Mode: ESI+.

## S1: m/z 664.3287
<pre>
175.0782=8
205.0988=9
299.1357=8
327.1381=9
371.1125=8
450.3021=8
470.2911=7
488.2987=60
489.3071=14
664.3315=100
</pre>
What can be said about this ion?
C32H51NNaO12+; most likely C32H51NO12 as [M+Na]+. No structure assigned. This ion alone may not settle the call. Confidence 0.73. Elutes at 296 s.

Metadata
Sample origin: Homo sapiens
Mass spectrometer: maXis 4G
Preparation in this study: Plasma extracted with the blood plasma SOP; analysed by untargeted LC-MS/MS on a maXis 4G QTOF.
Clinical group: healthy
Material: blood plasma
Data set: Nobel twin study blood plasma
